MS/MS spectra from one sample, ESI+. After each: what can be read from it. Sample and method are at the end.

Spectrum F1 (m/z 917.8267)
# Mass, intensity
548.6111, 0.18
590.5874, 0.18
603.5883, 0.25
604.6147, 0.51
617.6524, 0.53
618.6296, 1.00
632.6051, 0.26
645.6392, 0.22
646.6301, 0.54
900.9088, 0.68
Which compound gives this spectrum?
Ion formula probably C57H109N2O6+. This ion alone may not settle the call. RT 28.6 min.

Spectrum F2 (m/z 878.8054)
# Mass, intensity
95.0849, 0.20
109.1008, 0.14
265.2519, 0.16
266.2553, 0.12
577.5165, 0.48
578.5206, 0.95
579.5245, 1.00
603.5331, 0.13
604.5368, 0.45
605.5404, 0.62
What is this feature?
Ion formula probably C55H106NO6+. What was isolated is the M+2 isotope of that ion. RT 28.5 min.

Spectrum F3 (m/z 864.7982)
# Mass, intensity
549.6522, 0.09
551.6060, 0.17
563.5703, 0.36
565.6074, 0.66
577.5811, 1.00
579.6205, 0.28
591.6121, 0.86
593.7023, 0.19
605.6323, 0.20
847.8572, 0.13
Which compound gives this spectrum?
Ion formula probably C54H106NO6+. This scan alone may not settle the call. RT 28.6 min.

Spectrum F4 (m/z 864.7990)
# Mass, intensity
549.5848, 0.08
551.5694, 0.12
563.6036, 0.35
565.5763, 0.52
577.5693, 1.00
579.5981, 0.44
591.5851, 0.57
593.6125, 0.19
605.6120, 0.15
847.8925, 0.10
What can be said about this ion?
Ion formula probably C54H106NO6+. This scan alone may not settle the call. RT 28.5 min.

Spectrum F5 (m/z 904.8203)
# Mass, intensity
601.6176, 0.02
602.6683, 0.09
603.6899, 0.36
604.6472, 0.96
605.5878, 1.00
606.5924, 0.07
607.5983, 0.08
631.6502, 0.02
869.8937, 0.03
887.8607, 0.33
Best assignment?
Ion formula probably C57H108NO6+. What was isolated is the M+2 isotope of that ion. RT 28.5 min.

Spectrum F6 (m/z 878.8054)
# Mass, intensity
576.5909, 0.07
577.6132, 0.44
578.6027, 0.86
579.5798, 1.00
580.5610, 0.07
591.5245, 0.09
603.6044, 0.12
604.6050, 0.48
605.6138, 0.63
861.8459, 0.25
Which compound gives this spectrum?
Ion formula probably C55H106NO6+. What was isolated is the M+2 isotope of that ion. RT 28.5 min.

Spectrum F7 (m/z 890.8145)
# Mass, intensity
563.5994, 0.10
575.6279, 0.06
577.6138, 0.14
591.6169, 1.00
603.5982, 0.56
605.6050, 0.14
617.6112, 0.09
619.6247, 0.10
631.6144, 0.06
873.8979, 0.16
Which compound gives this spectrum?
Composition C56H108NO6+; not identified further. This scan alone may not settle the call. RT 28.5 min.

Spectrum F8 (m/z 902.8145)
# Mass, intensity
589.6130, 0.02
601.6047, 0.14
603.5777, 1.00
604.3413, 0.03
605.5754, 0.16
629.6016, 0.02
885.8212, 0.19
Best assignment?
Composition C57H108NO6+; not identified further. This scan alone may not settle the call. RT 28.6 min.

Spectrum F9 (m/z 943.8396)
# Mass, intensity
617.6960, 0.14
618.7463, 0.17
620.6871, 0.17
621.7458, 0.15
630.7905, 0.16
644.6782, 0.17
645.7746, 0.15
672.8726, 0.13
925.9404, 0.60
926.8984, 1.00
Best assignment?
Ion formula probably C59H111N2O6+. This ion alone may not settle the call. RT 28.5 min.

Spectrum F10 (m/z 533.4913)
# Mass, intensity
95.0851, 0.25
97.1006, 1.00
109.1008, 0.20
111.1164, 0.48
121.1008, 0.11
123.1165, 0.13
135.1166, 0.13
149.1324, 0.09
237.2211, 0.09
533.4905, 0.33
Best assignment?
Ion formula probably C35H65O3+. (p = 0.71). RT 28.5 min.
Peak formulas, by exact mass: 533.4905 = C35H65O3+ precursor; 237.2211 = C16H29O+; 149.1324 = C11H17+; 135.1166 = C10H15+; 123.1165 = C9H15+; 121.1008 = C9H13+; 111.1164 = C8H15+; 109.1008 = C8H13+; 97.1006 = C7H13+; 95.0851 = C7H11+

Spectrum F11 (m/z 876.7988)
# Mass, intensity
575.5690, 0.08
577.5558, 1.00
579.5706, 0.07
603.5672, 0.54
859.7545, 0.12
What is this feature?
Ion formula probably C55H106NO6+. RT 28.5 min.
Peak formulas, by exact mass: 603.5672 = C40H75O3+; 579.5706 = C38H75O3+; 577.5558 = C38H73O3+

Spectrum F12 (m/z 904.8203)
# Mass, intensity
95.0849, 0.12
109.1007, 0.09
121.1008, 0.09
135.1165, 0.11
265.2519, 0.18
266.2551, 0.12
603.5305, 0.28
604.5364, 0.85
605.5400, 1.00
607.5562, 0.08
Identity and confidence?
Composition C57H108NO6+; not identified further. What was isolated is the M+2 isotope of that ion. RT 28.5 min.

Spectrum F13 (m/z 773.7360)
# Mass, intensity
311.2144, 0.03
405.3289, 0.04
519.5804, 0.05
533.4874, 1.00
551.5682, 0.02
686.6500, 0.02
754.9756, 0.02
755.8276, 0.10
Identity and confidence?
Ion formula probably C51H97O4+. This ion alone may not settle the call. Some main peaks are unassigned, so the spectrum may be mixed. RT 28.5 min.

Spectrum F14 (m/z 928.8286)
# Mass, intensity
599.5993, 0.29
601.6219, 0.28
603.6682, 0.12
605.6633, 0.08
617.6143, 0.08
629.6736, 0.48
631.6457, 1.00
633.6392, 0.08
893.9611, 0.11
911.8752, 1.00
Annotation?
Ion formula probably C59H110NO6+. RT 28.6 min.

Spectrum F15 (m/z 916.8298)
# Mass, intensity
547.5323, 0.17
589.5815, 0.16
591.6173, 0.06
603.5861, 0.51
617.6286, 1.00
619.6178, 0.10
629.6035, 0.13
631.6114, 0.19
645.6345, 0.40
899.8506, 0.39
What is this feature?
Ion formula probably C58H110NO6+. This scan alone may not settle the call. RT 28.6 min.

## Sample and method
Source given for the study: soil microbial community
Acquired on: LTQ Orbitrap Velos Pro
Treatment: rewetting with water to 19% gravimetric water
Material: arid grassland soil
Method: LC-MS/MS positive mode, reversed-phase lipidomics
Time: 20 min after wet-up
Title: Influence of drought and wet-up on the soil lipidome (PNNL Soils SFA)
